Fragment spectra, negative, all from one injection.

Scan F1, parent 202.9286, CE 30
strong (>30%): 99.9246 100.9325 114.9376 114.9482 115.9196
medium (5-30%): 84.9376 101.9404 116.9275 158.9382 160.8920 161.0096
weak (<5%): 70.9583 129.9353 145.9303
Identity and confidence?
Likely inorganic or metal-containing ion. Eluted at 22.8 min.

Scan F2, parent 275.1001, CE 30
strong (>30%): 113.0345 [C4H5N2O2-] 115.0502 [C4H7N2O2-] 229.0942 [C8H13N4O4-]
medium (5-30%): 87.0551 112.9843 139.0009 139.0063 201.0988 [C7H13N4O3-]
weak (<5%): 63.0330 93.0166 100.9324 115.9199 180.9955 229.1303
Identity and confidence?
Ion formula probably C9H15N4O6-. Eluted at 22.8 min.

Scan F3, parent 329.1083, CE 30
strong (>30%): 112.9845 [C2F3O2-]
medium (5-30%): 68.9945
Identity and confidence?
Likely formula C8H16N4O3 ([M+CF3COO]-, ion C10H16F3N4O5-). This ion alone may not settle the call. Eluted at 22.8 min.

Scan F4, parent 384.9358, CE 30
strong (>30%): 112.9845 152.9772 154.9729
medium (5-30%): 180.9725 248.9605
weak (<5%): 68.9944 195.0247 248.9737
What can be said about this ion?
Likely inorganic or metal-containing ion. Eluted at 22.8 min.

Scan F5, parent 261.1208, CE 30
strong (>30%): 187.1195 [C7H15N4O2-] 215.1147 [C8H15N4O3-]
medium (5-30%): 87.0551 90.9323 112.9843 113.0346 [C4H5N2O2-] 128.8823 146.9226 159.1244 [C6H15N4O-] 223.9611
weak (<5%): 115.0502 [C4H7N2O2-] 172.8721 224.0824 224.0954
Best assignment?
Ion formula probably C9H17N4O5-. Eluted at 22.8 min.

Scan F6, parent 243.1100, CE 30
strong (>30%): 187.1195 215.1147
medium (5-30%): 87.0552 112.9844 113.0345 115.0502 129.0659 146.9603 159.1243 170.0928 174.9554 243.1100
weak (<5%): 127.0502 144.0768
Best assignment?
Reads as magnesium adduct ion (MgC11H15N4O-). Eluted at 22.8 min.

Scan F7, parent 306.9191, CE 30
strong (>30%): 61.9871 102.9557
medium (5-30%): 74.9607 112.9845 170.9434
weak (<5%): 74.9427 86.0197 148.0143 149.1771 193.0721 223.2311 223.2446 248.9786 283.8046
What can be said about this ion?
Likely inorganic or metal-containing ion. Eluted at 22.8 min.

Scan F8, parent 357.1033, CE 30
strong (>30%): 112.9845 [C2H2NaO4-]
medium (5-30%): 68.9945
weak (<5%): 221.1290
What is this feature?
Ion formula probably C11H18N4NaO8-. This ion alone may not settle the call. Eluted at 22.8 min.

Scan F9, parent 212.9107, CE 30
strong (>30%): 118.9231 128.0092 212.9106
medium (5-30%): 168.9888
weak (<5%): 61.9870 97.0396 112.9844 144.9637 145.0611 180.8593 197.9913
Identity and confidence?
Likely inorganic or metal-containing ion. Eluted at 22.8 min.

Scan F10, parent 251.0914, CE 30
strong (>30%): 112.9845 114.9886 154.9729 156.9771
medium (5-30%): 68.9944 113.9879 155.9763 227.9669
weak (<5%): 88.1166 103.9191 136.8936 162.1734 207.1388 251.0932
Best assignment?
Ion formula probably C8H16ClN4O3-. This ion alone may not settle the call. Some main peaks are unassigned, so the spectrum may be mixed. Eluted at 22.8 min.

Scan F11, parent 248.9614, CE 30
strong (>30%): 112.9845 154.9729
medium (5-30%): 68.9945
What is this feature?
Likely inorganic or metal-containing ion. The spectrum may be mixed. Eluted at 22.8 min.

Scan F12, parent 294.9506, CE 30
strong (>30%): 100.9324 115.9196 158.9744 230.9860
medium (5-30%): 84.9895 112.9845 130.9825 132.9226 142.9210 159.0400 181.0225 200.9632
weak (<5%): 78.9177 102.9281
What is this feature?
Likely inorganic or metal-containing ion. Eluted at 22.8 min.

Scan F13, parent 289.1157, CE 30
strong (>30%): 215.1147 [C8H15N4O3-] 243.1098 [C9H15N4O4-]
medium (5-30%): 115.0501 [C4H7N2O2-] 187.1195 [C7H15N4O2-]
weak (<5%): 87.0552 93.0165 94.9238 112.9844 113.0346 [C4H5N2O2-] 129.0659 159.1245 170.0929 224.8691 271.9724
What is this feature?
Ion formula probably C10H17N4O6-. Class: Carboxylic acids and derivatives. Eluted at 22.8 min.

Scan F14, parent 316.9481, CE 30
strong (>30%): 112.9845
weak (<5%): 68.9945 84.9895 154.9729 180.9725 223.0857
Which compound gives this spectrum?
Likely inorganic or metal-containing ion. Eluted at 22.8 min.

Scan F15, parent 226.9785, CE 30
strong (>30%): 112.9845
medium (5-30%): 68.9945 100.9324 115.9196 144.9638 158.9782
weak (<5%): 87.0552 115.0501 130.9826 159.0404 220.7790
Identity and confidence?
Likely inorganic or metal-containing ion. Eluted at 22.8 min.

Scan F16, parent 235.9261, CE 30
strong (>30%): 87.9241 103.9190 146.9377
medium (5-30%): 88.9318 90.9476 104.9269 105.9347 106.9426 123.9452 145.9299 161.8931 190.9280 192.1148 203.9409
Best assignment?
Likely inorganic or metal-containing ion. Eluted at 22.8 min.

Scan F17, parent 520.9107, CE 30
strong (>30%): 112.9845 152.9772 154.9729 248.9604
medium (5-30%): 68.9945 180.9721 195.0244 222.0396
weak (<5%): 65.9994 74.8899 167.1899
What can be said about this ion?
Likely inorganic or metal-containing ion. Eluted at 22.8 min.

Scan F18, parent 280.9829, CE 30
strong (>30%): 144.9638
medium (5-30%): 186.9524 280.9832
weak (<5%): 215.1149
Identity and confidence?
Likely inorganic or metal-containing ion. The spectrum may be mixed. Eluted at 22.9 min.

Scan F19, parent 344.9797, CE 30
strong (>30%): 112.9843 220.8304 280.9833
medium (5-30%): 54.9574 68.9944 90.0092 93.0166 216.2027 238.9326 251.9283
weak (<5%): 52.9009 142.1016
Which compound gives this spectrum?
Likely inorganic or metal-containing ion. Eluted at 23.0 min.

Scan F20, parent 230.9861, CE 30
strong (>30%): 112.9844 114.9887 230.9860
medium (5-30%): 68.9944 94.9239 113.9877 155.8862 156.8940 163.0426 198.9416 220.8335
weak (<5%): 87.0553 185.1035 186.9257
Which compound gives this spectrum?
Likely inorganic or metal-containing ion. Eluted at 23.1 min.

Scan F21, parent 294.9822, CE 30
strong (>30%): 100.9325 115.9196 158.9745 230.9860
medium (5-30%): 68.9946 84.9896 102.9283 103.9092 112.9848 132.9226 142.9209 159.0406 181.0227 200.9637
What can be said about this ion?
Likely inorganic or metal-containing ion. The spectrum may be mixed. Eluted at 23.2 min.

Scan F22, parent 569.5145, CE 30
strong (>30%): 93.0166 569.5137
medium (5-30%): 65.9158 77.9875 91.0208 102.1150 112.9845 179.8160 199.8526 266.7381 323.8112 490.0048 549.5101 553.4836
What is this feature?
Ion formula probably C35H69O5-. This ion alone may not settle the call. Some main peaks are unassigned, so the spectrum may be mixed. Eluted at 23.2 min.

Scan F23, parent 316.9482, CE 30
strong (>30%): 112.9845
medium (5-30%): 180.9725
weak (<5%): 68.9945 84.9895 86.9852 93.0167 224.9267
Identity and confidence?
Likely inorganic or metal-containing ion. Eluted at 23.3 min.

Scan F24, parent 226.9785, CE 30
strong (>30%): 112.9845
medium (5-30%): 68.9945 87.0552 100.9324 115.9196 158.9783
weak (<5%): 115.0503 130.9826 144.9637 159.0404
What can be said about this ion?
Likely inorganic or metal-containing ion. Eluted at 23.3 min.

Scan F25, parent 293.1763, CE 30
strong (>30%): 221.1545 [C14H21O2-] 236.1053 [C13H16O4-•]
medium (5-30%): 61.9871 71.0125 72.0816 156.9801 193.1592 [C13H21O-] 220.1464 [C14H20O2-•] 248.9794 249.1856 [C16H25O2-] 293.1793
weak (<5%): 83.9180 106.0773
What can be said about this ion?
Likely CC(C)(C)C1=CC(O)(CCC(=O)O)C=C(C(C)(C)C)C1=O or a close isomer (C17H26O4, [M-H]-). Eluted at 23.4 min.
Ranked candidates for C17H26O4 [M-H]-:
CC(C)(C)C1=CC(O)(CCC(=O)O)C=C(C(C)(C)C)C1=O (43%)
something else (57%)

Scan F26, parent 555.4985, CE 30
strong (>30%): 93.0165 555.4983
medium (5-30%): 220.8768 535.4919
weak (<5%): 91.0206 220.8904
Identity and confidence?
Ion formula probably C34H67O5-. This ion alone may not settle the call. Some main peaks are unassigned, so the spectrum may be mixed. Eluted at 23.4 min.

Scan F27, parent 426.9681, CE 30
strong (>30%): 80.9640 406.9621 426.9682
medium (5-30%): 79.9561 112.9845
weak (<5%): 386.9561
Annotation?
Likely inorganic or metal-containing ion. Eluted at 23.4 min.

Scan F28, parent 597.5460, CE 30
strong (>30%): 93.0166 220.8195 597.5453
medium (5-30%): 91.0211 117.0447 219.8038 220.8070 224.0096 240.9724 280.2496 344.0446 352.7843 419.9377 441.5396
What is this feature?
Ion formula probably C37H73O5-. This ion alone may not settle the call. Some main peaks are unassigned, so the spectrum may be mixed. Eluted at 23.4 min.

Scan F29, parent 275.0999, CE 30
strong (>30%): 113.0345 [C4H5N2O2-] 115.0501 229.0940 [C8H13N4O4-]
medium (5-30%): 87.0550 93.0163 100.9323 112.9844 115.9194 139.0012 [C4HN3O3-•] 158.9748 201.0991 [C7H13N4O3-]
weak (<5%): 115.0753 142.9917 229.1301
Best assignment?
Ion formula probably C9H15N4O6-. Eluted at 23.4 min.

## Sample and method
Acquired on: Thermo Q Exactive HF-X Orbitrap
Study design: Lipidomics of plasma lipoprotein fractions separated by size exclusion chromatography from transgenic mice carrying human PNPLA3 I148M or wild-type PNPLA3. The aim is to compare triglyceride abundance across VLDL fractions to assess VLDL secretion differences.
Run type: pooled QC
Method: reversed phase C30, polarity switching
Sample: sample source: Plasma VLDL Fraction; chromatography: Reversed phase; Thermo Accucore C30 (150 x 2.1 mm, 2.6 µm); material: Blood (plasma)
Dataset: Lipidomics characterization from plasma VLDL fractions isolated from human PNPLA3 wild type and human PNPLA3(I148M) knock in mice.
